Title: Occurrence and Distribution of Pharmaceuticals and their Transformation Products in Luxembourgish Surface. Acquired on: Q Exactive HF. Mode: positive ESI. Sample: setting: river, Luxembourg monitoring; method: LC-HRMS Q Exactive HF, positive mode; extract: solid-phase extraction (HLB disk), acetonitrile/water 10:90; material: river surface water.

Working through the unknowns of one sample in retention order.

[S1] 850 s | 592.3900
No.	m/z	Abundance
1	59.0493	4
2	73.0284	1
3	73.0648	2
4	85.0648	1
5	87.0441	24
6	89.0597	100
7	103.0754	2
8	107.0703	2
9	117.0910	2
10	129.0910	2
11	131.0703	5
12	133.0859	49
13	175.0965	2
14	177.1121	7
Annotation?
Likely formula C26H54O13 ([M+NH4]+, ion C26H58NO13+). Likely class: Organooxygen compounds.
Peak formulas, by exact mass: 177.1121 C8H17O4+; 133.0859 C6H13O3+; 131.0703 C6H11O3+; 89.0597 C4H9O2+; 87.0441 C4H7O2+
Structure candidates for C26H54O13 [M+NH4]+, most likely first: CCOCCOCCOCCOCCOCCOCCOCCOCCOCCOCCOCCOCCO (43%); OCCOCCOCCOCCOCCOCCCCOCCOCCOCCOCCOCCOCCO (5%); none of these (52%)

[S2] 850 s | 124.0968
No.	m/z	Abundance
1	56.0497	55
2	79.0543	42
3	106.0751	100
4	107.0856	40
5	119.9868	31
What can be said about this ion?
Best ion formula, uncertain: C4H14NO3+.

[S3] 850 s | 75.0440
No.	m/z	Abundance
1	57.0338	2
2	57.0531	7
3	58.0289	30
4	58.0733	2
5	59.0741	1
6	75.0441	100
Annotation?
Likely formula C3H6O2 ([M+H]+, ion C3H7O2+).

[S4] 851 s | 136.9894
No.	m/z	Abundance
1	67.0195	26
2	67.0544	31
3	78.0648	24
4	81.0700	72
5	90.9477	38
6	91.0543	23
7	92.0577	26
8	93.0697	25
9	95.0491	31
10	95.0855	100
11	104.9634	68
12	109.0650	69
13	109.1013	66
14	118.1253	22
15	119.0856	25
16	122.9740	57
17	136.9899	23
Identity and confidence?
Probably not a sample metabolite as such: iron adduct ion, FeC2H9O3+.

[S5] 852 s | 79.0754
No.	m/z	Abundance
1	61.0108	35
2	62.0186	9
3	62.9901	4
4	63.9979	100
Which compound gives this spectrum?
Best ion formula, uncertain: C3H11O2+. Another ion of the same compound would help confirm this.

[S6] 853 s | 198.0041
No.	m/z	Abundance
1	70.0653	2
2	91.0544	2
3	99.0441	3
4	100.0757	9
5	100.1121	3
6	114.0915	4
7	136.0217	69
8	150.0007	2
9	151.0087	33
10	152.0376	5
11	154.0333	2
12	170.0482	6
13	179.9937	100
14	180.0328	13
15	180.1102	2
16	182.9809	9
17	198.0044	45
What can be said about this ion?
Likely formula C8H7NOS2 ([M+H]+, ion C8H8NOS2+). Likely class: Benzothiazoles.
Peak formulas, by exact mass: 198.0044 precursor; 179.9937 C8H6NS2+ (H2O lost); 151.0087 C7H5NOS+•; 136.0217 C7H6NS+ (CH2OS lost)
Structure candidates for C8H7NOS2 [M+H]+, most likely first: 2-methylsulfinyl-1,3-benzothiazole, CS(=O)c1nc2ccccc2s1 (in silico) (21%); none of these (79%)

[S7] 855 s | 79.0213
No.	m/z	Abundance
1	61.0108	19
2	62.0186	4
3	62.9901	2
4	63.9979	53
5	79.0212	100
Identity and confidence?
Best structure, with high confidence: Dimethyl sulfoxide, C[S+](C)[O-] (C2H6OS, [M+H]+).
Peak formulas, by exact mass: 79.0212 precursor; 61.0108 C2H5S+ (H2O lost)
Structure candidates for C2H6OS [M+H]+, most likely first: Dimethyl sulfoxide, C[S+](C)[O-] (90%); none of these (10%)

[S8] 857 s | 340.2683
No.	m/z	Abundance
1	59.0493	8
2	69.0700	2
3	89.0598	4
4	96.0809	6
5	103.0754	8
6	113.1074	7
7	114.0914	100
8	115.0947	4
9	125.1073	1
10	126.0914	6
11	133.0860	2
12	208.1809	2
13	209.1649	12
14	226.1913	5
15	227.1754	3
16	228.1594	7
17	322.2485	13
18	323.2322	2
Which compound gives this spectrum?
Best ion formula, uncertain: C16H38NO6+. Likely class: Organooxygen compounds. This scan alone may not settle the call.
Peak formulas, by exact mass: 103.0754 C5H11O2+; 59.0493 C3H7O+

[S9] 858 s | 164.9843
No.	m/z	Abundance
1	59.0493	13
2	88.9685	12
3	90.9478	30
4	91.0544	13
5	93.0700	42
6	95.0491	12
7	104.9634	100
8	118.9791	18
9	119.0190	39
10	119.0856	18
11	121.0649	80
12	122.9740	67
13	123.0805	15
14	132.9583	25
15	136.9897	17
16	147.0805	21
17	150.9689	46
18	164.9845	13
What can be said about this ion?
Probably not a sample metabolite as such: iron adduct ion, FeC3H9O4+.

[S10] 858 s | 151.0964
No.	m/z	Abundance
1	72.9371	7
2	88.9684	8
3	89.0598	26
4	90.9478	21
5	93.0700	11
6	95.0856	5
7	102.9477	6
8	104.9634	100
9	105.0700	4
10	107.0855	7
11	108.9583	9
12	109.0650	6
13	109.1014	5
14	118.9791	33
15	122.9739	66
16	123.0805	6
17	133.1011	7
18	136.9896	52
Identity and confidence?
Likely formula C6H14O4 ([M+H]+, ion C6H15O4+). Much of the strong signal is not assigned to this ion.

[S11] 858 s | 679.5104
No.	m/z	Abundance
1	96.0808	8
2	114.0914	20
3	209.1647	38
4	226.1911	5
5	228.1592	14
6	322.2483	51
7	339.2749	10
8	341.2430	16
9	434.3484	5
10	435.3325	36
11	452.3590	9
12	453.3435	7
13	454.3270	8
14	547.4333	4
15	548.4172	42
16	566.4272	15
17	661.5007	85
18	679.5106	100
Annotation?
Best ion formula, uncertain: C36H67N6O6+. Likely class: Lactams.
Peak formulas, by exact mass: 679.5106 precursor; 661.5007 C36H65N6O5+ (H2O lost); 566.4272 C30H56N5O5+; 548.4172 C30H54N5O4+; 454.3270 C24H44N3O5+; 453.3435 C24H45N4O4+; 452.3590 C24H46N5O3+; 435.3325 C24H43N4O3+; 341.2430 C18H33N2O4+; 339.2749 C18H35N4O2+; 322.2483 C18H32N3O2+; 228.1592 C12H22NO3+; 226.1911 C12H24N3O+; 209.1647 C12H21N2O+; 114.0914 C6H12NO+; 96.0808 C6H10N+

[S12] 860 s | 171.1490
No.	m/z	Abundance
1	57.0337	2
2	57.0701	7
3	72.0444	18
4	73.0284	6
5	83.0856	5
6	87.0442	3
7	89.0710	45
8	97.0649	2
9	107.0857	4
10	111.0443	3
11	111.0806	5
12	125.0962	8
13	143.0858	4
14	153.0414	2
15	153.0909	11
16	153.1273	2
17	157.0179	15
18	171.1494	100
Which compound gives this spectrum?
[M+H]+ of C9H18N2O; a weak lead is 3-Cyclohexyl-1,1-dimethylurea, CN(C)C(=O)NC1CCCCC1 or something close to it.
Peak formulas, by exact mass: 171.1494 precursor; 125.0962 C8H13O+ (CH6N2 lost); 111.0806 C7H11O+ (C2H8N2 lost); 107.0857 C8H11+ (CH8N2O lost); 97.0649 C6H9O+ (C3H10N2 lost); 89.0710 C3H9N2O+ (C6H10 lost); 83.0856 C6H11+ (C3H8N2O lost); 72.0444 C3H6NO+ (C6H13N lost); 57.0701 C4H9+; 57.0337 C3H5O+
Structure candidates for C9H18N2O [M+H]+, most likely first: 3-Cyclohexyl-1,1-dimethylurea, CN(C)C(=O)NC1CCCCC1 (29%); none of these (71%)

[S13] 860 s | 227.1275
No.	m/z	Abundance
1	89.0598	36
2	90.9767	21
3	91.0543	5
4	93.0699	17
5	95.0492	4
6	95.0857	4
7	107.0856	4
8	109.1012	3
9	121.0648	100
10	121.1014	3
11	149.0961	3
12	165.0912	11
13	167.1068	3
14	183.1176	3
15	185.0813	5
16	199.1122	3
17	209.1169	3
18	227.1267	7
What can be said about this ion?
[M+H]+ of C12H18O4; best candidate, uncertain: 2-[2-(2-phenoxyethoxy)ethoxy]ethanol, OCCOCCOCCOc1ccccc1.
Peak formulas, by exact mass: 227.1267 precursor; 185.0813 C9H13O4+ (C3H6 lost); 165.0912 C10H13O2+ (C2H6O2 lost); 121.0648 C8H9O+; 107.0856 C8H11+; 95.0857 C7H11+; 93.0699 C7H9+; 91.0543 C7H7+; 89.0598 C4H9O2+
Structure candidates for C12H18O4 [M+H]+, most likely first: 2-[2-(2-phenoxyethoxy)ethoxy]ethanol, OCCOCCOCCOc1ccccc1 (57%); 2-[1-(2-phenoxyethoxy)ethoxy]ethanol, CC(OCCO)OCCOc1ccccc1 (5%); none of these (38%)

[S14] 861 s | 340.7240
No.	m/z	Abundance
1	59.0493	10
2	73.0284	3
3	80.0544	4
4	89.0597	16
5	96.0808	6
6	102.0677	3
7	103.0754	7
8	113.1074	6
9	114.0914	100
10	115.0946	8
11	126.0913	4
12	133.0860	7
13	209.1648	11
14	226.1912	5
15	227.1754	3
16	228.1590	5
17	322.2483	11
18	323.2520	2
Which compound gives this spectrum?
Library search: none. No confident formula. By mass alone: 133.0860 C6H13O3+, 113.1074 C6H13N2+, 96.0808 C6H10N+, 89.0597 C4H9O2+, 59.0493 C3H7O+. Possible markers: 89.0597 (polyethylene glycol unit).

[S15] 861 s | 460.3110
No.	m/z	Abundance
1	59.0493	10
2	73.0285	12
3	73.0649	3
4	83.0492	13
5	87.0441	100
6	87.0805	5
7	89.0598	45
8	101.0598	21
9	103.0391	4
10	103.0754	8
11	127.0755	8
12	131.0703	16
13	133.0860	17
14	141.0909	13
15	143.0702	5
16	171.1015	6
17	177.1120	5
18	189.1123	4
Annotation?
[M+NH4]+ of C20H42O10; a weak lead is OCCOCCOCCOCCOCCCCOCCOCCOCCOCCO or something close to it.
Peak formulas, by exact mass: 189.1123 C9H17O4+; 177.1120 C8H17O4+; 171.1015 C9H15O3+; 143.0702 C7H11O3+; 141.0909 C8H13O2+; 133.0860 C6H13O3+; 131.0703 C6H11O3+; 127.0755 C7H11O2+; 103.0754 C5H11O2+; 101.0598 C5H9O2+; 89.0598 C4H9O2+; 87.0805 C5H11O+; 87.0441 C4H7O2+; 83.0492 C5H7O+; 73.0285 C3H5O2+; 59.0493 C3H7O+

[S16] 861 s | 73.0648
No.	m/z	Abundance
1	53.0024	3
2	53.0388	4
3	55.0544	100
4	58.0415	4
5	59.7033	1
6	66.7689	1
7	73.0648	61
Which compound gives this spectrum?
Likely formula C4H8O ([M+H]+, ion C4H9O+). Likely class: Organooxygen compounds.
Peak formulas, by exact mass: 73.0648 precursor; 55.0544 C4H7+ (H2O lost)
Structure candidates for C4H8O [M+H]+, most likely first: Butanone, CCC(C)=O (47%); 2-methylpropanal, CC(C)C=O (11%); none of these (42%)

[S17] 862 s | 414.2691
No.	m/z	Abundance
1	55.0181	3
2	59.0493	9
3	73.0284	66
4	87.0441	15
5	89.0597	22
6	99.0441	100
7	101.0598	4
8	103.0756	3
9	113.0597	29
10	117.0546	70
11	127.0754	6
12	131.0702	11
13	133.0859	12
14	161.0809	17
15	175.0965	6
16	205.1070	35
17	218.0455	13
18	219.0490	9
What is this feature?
Likely formula C18H36O9 ([M+NH4]+, ion C18H40NO9+). This scan alone may not settle the call.
Peak formulas, by exact mass: 219.0490 C8H11O7+; 205.1070 C9H17O5+; 175.0965 C8H15O4+; 161.0809 C7H13O4+; 133.0859 C6H13O3+; 131.0702 C6H11O3+; 127.0754 C7H11O2+; 117.0546 C5H9O3+; 113.0597 C6H9O2+; 99.0441 C5H7O2+; 89.0597 C4H9O2+; 87.0441 C4H7O2+; 73.0284 C3H5O2+; 59.0493 C3H7O+
Structure candidates for C18H36O9 [M+NH4]+, most likely first: COC(=O)COCCOCCOCCOCCOCCOCCOC(C)C (15%); CCOCCOCCOCCOCCOCCOCCOCCC(=O)OC (6%); none of these (79%)

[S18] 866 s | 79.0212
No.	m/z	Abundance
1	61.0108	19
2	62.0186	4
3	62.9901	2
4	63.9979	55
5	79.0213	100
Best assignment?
Best structure, with high confidence: Dimethyl sulfoxide, C[S+](C)[O-] (C2H6OS, [M+H]+).
Peak formulas, by exact mass: 79.0213 precursor; 61.0108 C2H5S+ (H2O lost)
Structure candidates for C2H6OS [M+H]+, most likely first: Dimethyl sulfoxide, C[S+](C)[O-] (90%); none of these (10%)

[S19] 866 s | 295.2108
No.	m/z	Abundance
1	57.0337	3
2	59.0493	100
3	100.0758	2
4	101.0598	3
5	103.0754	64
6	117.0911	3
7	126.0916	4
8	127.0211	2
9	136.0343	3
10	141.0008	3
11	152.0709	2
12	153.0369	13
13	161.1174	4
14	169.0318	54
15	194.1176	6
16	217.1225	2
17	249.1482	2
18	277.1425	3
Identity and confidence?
Likely formula C14H30O6 ([M+H]+, ion C14H31O6+). This scan alone may not settle the call.
Peak formulas, by exact mass: 103.0754 C5H11O2+; 59.0493 C3H7O+
Structure candidates for C14H30O6 [M+H]+, most likely first: 1,4-bis[2-(2-methoxyethoxy)ethoxy]butane, COCCOCCOCCCCOCCOCCOC (7%); CC(O)COC(C)COC(C)COC(C)COCCO (in silico) (6%); none of these (87%)

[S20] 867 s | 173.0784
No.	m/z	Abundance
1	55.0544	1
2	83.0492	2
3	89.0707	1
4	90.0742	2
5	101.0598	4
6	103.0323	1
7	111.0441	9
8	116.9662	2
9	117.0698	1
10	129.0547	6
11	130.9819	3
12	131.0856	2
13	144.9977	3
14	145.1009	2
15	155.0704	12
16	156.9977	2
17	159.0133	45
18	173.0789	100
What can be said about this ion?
Best ion formula, uncertain: C6H14NaO4+. The call may need more than this one scan.

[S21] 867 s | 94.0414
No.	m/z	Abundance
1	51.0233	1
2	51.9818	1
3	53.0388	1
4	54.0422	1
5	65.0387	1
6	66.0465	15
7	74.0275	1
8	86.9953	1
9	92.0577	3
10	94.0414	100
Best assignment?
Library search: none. No confident formula. Mass differences fit CO to 66.0465. By mass alone: 65.0387 C5H5+, 53.0388 C4H5+, 51.0233 C4H3+.

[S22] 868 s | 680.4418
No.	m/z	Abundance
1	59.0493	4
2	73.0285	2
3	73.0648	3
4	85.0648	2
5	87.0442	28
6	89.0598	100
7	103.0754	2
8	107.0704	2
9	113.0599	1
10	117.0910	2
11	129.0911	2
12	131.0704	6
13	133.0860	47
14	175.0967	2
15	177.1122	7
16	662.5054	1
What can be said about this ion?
Likely formula C30H62O15 ([M+NH4]+, ion C30H66NO15+). Likely class: Organooxygen compounds.
Peak formulas, by exact mass: 177.1122 C8H17O4+; 133.0860 C6H13O3+; 131.0704 C6H11O3+; 89.0598 C4H9O2+; 87.0442 C4H7O2+
Structure candidates for C30H62O15 [M+NH4]+, most likely first: CCOCCOCCOCCOCCOCCOCCOCCOCCOCCOCCOCCOCCOCCOCCO (43%); OCCOCCOCCOCCOCCOCCOCCCCOCCOCCOCCOCCOCCOCCOCCO (17%); none of these (40%)

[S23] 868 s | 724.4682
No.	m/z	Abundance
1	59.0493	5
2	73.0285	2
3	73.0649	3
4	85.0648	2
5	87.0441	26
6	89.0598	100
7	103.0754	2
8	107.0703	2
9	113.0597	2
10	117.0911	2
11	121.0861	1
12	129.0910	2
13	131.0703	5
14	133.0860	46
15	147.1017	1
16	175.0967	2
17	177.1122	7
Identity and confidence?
Best ion formula, uncertain: C32H70NO16+.
Peak formulas, by exact mass: 177.1122 C8H17O4+; 133.0860 C6H13O3+; 131.0703 C6H11O3+; 89.0598 C4H9O2+; 87.0441 C4H7O2+; 59.0493 C3H7O+
Structure candidates for C32H66O16 [M+NH4]+, most likely first: OCCOCCOCCOCCOCCOCCOCCOCCCCOCCOCCOCCOCCOCCOCCOCCO (in silico) (11%); CCOCCOCCOCCOCCOCCOCCOCCOCCOCCOCCOCCOCCOCCOCCOCCO (4%); none of these (85%)

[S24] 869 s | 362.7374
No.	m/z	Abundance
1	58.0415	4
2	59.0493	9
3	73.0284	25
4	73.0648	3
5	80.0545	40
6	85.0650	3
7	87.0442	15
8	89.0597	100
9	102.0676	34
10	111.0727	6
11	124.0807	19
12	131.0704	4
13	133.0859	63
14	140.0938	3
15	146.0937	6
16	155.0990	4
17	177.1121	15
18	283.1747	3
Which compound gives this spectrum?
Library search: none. No confident formula. By mass alone: 89.0597 C4H9O2+, 87.0442 C4H7O2+, 73.0284 C3H5O2+, 59.0493 C3H7O+. Possible markers: 89.0597 (polyethylene glycol unit).

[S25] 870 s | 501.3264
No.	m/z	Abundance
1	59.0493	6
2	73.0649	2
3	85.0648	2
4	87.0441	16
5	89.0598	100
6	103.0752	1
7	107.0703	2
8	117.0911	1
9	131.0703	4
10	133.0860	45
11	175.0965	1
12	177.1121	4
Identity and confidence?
Best ion formula, uncertain: C23H49O11+. Likely class: Organooxygen compounds.
Peak formulas, by exact mass: 177.1121 C8H17O4+; 133.0860 C6H13O3+; 89.0598 C4H9O2+; 87.0441 C4H7O2+; 59.0493 C3H7O+
